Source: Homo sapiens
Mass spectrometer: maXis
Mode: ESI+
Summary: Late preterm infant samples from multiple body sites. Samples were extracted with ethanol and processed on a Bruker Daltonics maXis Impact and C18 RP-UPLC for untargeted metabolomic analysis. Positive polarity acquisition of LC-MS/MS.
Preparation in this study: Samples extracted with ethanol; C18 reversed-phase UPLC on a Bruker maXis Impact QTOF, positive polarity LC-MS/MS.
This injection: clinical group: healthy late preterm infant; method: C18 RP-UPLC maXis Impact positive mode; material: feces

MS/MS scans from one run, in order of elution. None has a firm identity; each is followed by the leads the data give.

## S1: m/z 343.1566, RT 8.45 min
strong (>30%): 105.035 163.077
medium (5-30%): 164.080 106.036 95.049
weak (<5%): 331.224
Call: [M+H]+ of C20H22O5; best candidate, uncertain: Di(propylene glycol) dibenzoate, CC(COCC(C)OC(=O)c1ccccc1)OC(=O)c1ccccc1. Likely class: Benzene and substituted derivatives. Confidence 0.60.
Possible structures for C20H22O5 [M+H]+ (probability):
- Di(propylene glycol) dibenzoate, CC(COCC(C)OC(=O)c1ccccc1)OC(=O)c1ccccc1 0.60
- 2-(2-benzoyloxypropoxy)propyl benzoate, CC(COC(=O)c1ccccc1)OCC(C)OC(=O)c1ccccc1 0.11
- 3-(3-benzoyloxypropoxy)propyl benzoate, O=C(OCCCOCCCOC(=O)c1ccccc1)c1ccccc1 0.10
- 2-(1-benzoyloxypropan-2-yloxy)propyl benzoate, CC(COC(=O)c1ccccc1)OC(C)COC(=O)c1ccccc1 0.09
- other 0.10
Peak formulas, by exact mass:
- 95.049 C6H7O+
- 105.035 C7H5O+
- 163.077 C10H11O2+

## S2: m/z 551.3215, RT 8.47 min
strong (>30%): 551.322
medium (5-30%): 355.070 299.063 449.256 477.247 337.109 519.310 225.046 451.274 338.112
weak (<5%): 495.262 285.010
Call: Likely siloxane background ion. Confidence 0.95.

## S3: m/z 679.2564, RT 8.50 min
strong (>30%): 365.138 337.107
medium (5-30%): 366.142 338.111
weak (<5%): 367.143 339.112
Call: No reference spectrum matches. Formula candidates: C33H43O15+ (96% of fragment height); C31H44NaO15+ (96% of fragment height); C28H43N2O17+ (96% of fragment height).

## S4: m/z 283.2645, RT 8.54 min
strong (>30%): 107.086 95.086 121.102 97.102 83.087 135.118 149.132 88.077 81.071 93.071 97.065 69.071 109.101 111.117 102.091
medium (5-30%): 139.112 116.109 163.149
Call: Likely formula C18H34O2 ([M+H]+, ion C18H35O2+). Confidence 0.83.
Peak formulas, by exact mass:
- 69.071 C5H9+
- 81.071 C6H9+
- 83.087 C6H11+
- 93.071 C7H9+
- 95.086 C7H11+
- 97.065 C6H9O+
- 97.102 C7H13+
- 107.086 C8H11+
- 109.101 C8H13+
- 111.117 C8H15+
- 121.102 C9H13+
- 135.118 C10H15+
- 139.112 C9H15O+
- 149.132 C11H17+

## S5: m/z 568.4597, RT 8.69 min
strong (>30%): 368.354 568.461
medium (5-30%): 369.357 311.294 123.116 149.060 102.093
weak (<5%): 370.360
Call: Likely formula C33H61NO6 ([M+H]+, ion C33H62NO6+). Confidence 0.88.
Possible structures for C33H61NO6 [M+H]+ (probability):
- CCCCCCCCCCCCCCCCCC(=O)OCCN1C(C)(C)CC(OC(=O)CCC(=O)O)CC1(C)C (in silico) 0.22
- other 0.78
Peak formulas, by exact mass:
- 102.093 C5H12NO+
- 123.116 C9H15+
- 149.060 C9H9O2+
- 311.294 C20H39O2+
- 368.354 C23H46NO2+
- 568.461 C33H62NO6+ (precursor)

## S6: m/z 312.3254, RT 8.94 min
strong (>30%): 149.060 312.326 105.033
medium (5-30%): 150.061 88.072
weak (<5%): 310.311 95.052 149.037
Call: Ion formula probably C20H42NO+. This scan alone may not settle the call.

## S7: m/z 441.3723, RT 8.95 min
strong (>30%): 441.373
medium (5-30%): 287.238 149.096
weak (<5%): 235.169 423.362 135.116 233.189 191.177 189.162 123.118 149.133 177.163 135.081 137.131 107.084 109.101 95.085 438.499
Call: Likely formula C30H48O2 ([M+H]+, ion C30H49O2+). Likely class: Prenol lipids. This scan alone may not settle the call. Confidence 0.91.
Possible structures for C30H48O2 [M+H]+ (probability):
- 11-oxo-alpha-amyrin, CC1CCC2(C)CCC3(C)C(=CC(=O)C4C5(C)CCC(O)C(C)(C)C5CCC43C)C2C1C 0.26
- 11-oxo-beta-amyrin, CC1(C)CCC2(C)CCC3(C)C(=CC(=O)C4C5(C)CCC(O)C(C)(C)C5CCC43C)C2C1 0.18
- other 0.56
Peak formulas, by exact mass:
- 95.085 C7H11+
- 107.084 C8H11+
- 109.101 C8H13+
- 123.118 C9H15+
- 135.081 C9H11O+
- 135.116 C10H15+
- 149.096 C10H13O+
- 149.133 C11H17+
- 177.163 C13H21+
- 233.189 C16H25O+
- 235.169 C15H23O2+
- 287.238 C20H31O+
- 423.362 C30H47O+
- 441.373 C30H49O2+ (precursor)

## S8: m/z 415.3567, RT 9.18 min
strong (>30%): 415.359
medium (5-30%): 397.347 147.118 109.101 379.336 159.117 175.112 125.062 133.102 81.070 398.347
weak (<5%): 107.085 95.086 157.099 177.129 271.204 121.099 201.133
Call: Likely formula C28H46O2 ([M+H]+, ion C28H47O2+). Confidence 0.82.
Possible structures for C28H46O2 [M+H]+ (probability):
- CC(C)C(C)CCC(C)C1CCC2C3C(C=O)=C4CC(O)CCC4(C)C3CCC12C 0.19
- 7-Ketocampesterol, CC(C)C(C)CCC(C)C1CCC2C3C(=O)C=C4CC(O)CCC4(C)C3CCC12C 0.06
- CCC(CCCC1CCC2C3C(=O)C=C4CC(O)CCC4(C)C3CCC12C)C(C)C 0.06
- CC(CCCC(C)(C)C)C1CCC2C3C(=O)C=C4CC(O)CCC4(C)C3CCC12C 0.03
- other 0.66
Peak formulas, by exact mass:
- 81.070 C6H9+
- 95.086 C7H11+
- 107.085 C8H11+
- 109.101 C8H13+
- 125.062 C7H9O2+
- 133.102 C10H13+
- 147.118 C11H15+
- 159.117 C12H15+
- 175.112 C12H15O+
- 177.129 C12H17O+
- 271.204 C19H27O+
- 379.336 C28H43+
- 397.347 C28H45O+
- 415.359 C28H47O2+ (precursor)
